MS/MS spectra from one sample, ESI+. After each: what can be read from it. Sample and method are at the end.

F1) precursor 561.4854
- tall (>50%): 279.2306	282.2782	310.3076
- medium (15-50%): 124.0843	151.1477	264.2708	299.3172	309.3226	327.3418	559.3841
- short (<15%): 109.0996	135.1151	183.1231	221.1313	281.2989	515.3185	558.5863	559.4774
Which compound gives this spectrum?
Tentative composition C36H65O4+. Some main peaks are unassigned, so the spectrum may be mixed. Eluted at 8.9 min.

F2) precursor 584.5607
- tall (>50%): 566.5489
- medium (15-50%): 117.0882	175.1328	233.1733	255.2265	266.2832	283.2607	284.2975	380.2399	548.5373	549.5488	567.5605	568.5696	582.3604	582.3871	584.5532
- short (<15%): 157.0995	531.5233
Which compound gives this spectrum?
Ion C36H74NO4+, likely [M+H]+ of C36H73NO4; structure open. Eluted at 9.0 min.

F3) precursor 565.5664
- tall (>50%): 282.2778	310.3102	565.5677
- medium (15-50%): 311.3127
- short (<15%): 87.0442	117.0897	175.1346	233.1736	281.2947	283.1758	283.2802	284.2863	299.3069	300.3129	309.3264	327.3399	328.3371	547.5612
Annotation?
[M+H]+ of C36H72N2O2; probably N-[2-(hexadecanoylamino)ethyl]octadecanamide, CCCCCCCCCCCCCCCCCC(=O)NCCNC(=O)CCCCCCCCCCCCCCC or a near isomer. Confidence 0.72. Eluted at 9.0 min.
Structure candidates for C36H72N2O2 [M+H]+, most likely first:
N-[2-(hexadecanoylamino)ethyl]octadecanamide, CCCCCCCCCCCCCCCCCC(=O)NCCNC(=O)CCCCCCCCCCCCCCC (0.72)
something else (0.28)

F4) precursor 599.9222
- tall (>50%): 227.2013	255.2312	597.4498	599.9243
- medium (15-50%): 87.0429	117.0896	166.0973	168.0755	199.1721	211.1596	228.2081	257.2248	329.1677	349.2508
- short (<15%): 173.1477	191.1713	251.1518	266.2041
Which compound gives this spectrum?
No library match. No confident formula. By mass alone: 168.0755 C7H10N3O2+, 87.0429 C4H7O2+. Eluted at 9.0 min.

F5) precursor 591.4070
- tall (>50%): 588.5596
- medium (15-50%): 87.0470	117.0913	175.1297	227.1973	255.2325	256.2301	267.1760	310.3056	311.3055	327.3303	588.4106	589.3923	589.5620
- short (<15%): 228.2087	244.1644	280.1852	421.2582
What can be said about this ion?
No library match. No confident formula. By mass alone: 117.0913 C6H13O2+. Eluted at 9.0 min.

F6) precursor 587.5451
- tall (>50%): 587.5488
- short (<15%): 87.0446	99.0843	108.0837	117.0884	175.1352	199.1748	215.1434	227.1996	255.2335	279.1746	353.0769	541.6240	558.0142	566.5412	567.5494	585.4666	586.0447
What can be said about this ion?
Tentative composition C36H72N2NaO2+. This ion alone may not settle the call. Eluted at 9.0 min.

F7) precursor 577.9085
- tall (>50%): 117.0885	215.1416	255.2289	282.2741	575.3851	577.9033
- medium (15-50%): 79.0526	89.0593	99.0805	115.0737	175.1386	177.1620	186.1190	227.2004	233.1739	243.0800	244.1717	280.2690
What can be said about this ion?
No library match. No confident formula. By mass alone: 99.0805 C6H11O+, 89.0593 C4H9O2+. Often a marker: 89.0593 (polyethylene glycol unit); isomers are possible. Eluted at 9.1 min.

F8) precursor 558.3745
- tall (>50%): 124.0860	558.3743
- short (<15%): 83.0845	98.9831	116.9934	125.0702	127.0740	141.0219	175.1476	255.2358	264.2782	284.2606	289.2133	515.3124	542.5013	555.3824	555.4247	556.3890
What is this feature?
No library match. No confident formula. By mass alone: 124.0860 C6H10N3+, 83.0845 C6H11+. Eluted at 9.1 min.

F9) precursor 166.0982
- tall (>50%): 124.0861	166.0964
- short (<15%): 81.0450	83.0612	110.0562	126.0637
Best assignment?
Ion C8H12N3O+, likely [M+H]+ of C8H11N3O; structure open. A better scan would help confirm this. Confidence 0.76. Eluted at 9.1 min.

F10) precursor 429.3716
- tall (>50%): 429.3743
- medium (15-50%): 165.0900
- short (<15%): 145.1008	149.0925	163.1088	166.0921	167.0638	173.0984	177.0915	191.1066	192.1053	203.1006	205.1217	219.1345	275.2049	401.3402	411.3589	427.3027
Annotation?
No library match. Formula candidates: C29H49O2+, score 0.80. By mass alone: 145.1008 C11H13+. Eluted at 9.1 min.

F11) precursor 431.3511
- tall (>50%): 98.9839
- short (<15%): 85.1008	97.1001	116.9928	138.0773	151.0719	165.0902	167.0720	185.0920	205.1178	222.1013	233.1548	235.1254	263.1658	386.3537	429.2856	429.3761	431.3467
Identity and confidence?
Tentative composition C28H47O3+. A better scan would help confirm this. Some main peaks are unassigned, so the spectrum may be mixed. Eluted at 9.1 min.

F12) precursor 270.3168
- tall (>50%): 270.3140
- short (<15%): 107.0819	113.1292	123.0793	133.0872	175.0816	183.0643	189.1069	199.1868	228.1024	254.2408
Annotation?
Tentative composition C18H40N+. A better scan would help confirm this. Eluted at 9.2 min.

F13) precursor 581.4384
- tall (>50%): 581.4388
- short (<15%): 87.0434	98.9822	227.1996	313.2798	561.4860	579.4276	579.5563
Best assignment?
Tentative composition C32H62NaO7+. This ion alone may not settle the call. Eluted at 9.2 min.

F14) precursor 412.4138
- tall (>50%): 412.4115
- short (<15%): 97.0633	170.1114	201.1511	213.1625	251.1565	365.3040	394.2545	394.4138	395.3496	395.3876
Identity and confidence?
Tentative composition C26H54NO2+. A better scan would help confirm this. Eluted at 9.2 min.

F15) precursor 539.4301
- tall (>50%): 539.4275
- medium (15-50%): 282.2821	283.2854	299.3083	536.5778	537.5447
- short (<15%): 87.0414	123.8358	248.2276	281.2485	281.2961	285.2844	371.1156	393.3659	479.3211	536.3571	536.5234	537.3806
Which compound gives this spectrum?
Tentative composition C32H59O6+. The call may need more than this one scan. Some main peaks are unassigned, so the spectrum may be mixed. Eluted at 9.2 min.

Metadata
Organism or sample type: Homo sapiens
Acquired on: maXis impact HD
Material: stool (fecal swab)
Extract: 90% ethanol-water
Method: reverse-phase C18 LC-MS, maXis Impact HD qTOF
Project: American Gut Phase 1 - Metabolomics
MassIVE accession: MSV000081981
